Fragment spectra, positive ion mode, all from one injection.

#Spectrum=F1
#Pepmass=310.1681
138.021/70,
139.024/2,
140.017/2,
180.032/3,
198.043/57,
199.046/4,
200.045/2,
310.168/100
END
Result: Candidate ion formulas, none certain: C13H28NO5S+ 0.83. Top candidate: [M+H]+ of C13H27NO5S. If C13H28NO5S+: peaks explained: 198.043 C5H12NO5S+, 138.021 C3H8NO3S+. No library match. RT 163 s.

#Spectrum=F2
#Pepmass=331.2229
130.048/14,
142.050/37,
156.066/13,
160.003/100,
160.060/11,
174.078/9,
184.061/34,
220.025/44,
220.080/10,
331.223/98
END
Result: Ion formula C16H31N2O5+; adduct and structure open. A better scan would help confirm this. RT 161 s.

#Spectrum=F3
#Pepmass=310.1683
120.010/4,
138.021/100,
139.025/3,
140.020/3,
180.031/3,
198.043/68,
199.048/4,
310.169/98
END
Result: Candidate ion formulas, none certain: C13H28NO5S+ 0.82. Top candidate: [M+H]+ of C13H27NO5S. If C13H28NO5S+: peaks explained: 198.043 C5H12NO5S+, 138.021 C3H8NO3S+, 120.010 C3H6NO2S+. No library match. RT 161 s.

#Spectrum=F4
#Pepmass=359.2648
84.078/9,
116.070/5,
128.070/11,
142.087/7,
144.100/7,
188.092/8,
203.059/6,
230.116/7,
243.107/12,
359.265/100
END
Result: Small ions: 116.070 C5H10NO2+. No confident formula. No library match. RT 150 s.

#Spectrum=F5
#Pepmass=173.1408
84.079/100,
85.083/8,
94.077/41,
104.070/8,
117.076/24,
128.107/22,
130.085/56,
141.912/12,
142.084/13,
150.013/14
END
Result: Small ions: 128.107 C7H14NO+, 104.070 C4H10NO2+. No confident formula. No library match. RT 149 s.

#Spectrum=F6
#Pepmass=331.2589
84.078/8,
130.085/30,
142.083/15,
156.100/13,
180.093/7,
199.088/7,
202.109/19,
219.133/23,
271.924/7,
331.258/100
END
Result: Ion formula C17H35N2O4+; adduct and structure open. A better scan would help confirm this. RT 150 s.

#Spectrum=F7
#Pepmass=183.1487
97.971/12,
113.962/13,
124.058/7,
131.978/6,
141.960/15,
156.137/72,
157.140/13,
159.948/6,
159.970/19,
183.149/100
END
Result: Ion formula C10H19N2O+; adduct and structure open. A better scan would help confirm this. RT 155 s.

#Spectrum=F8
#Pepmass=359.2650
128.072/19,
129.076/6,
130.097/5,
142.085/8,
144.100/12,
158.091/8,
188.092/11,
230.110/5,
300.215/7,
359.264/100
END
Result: No confident formula. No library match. RT 150 s.

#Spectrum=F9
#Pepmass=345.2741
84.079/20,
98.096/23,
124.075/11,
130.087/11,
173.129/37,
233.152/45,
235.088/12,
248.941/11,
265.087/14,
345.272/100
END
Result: Ion formula C18H37N2O4+; adduct and structure open. A better scan would help confirm this. RT 150 s.

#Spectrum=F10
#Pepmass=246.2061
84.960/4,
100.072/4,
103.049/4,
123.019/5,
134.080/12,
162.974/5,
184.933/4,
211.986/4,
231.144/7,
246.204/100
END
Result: Best ion formula, uncertain: C13H28NO3+. RT 160 s.

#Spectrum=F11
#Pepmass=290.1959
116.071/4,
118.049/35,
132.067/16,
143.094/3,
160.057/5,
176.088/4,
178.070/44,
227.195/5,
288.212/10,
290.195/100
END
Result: C14H28NO5+; most likely C14H27NO5 as [M+H]+. No structure assigned. A better scan would help confirm this. Confidence 0.79. RT 162 s.
Peak assignments: m/z 116.071 C5H10NO2+; m/z 118.049 C4H8NO3+; m/z 178.070 C6H12NO5+; m/z 290.195 precursor

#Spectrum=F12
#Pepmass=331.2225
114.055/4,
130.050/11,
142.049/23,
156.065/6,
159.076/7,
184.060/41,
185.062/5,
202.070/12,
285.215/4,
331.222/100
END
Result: C16H31N2O5+; most likely C16H30N2O5 as [M+H]+. No structure assigned. Class: Carboxylic acids and derivatives. Confidence 0.92. RT 157 s.
Peak assignments: m/z 114.055 C5H8NO2+; m/z 130.050 C5H8NO3+; m/z 142.049 C6H8NO3+; m/z 156.065 C7H10NO3+; m/z 159.076 C6H11N2O3+; m/z 202.070 C8H12NO5+; m/z 331.222 precursor
Structure candidates for C16H30N2O5 [M+H]+, most likely first: 10% CCCCC(CC)COC(=O)CCNC(CCC(N)=O)C(=O)O (in silico); 3% CCCCCCCCOC(=O)CCNC(CCC(N)=O)C(=O)O (in silico); 87% not listed

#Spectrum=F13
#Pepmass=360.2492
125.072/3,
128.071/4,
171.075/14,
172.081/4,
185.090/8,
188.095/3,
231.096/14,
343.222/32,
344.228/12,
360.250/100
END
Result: Precursor loses NH3 to 343.222. Candidate ion formulas, none certain: C17H34N3O5+ 0.95. Top candidate: [M+H]+ of C17H33N3O5. If C17H34N3O5+: fragments: 343.222 C17H31N2O5+, 231.096 C9H15N2O5+, 171.075 C7H11N2O3+, 128.071 C6H10NO2+. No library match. RT 156 s.

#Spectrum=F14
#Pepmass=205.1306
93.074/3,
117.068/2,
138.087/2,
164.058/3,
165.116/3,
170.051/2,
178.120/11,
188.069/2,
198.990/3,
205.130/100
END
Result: Ion formula C10H18N2NaO+; adduct and structure open. A better scan would help confirm this. RT 152 s.

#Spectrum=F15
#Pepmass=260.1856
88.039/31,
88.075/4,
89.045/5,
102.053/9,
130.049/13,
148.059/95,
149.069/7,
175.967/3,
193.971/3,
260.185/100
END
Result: Best ion formula, uncertain: C13H26NO4+. Class: Carboxylic acids and derivatives. A better scan would help confirm this. Confidence 0.85. RT 162 s.
Peak assignments: m/z 88.039 C3H6NO2+; m/z 88.075 C4H10NO+; m/z 130.049 C5H8NO3+; m/z 148.059 C5H10NO4+; m/z 260.185 precursor

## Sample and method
Organism or sample type: Mus musculus
Instrument: maXis
Study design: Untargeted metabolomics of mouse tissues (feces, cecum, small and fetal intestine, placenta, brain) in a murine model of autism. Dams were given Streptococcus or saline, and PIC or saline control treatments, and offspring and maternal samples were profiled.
Study: CalTech murine model autism study
Tags: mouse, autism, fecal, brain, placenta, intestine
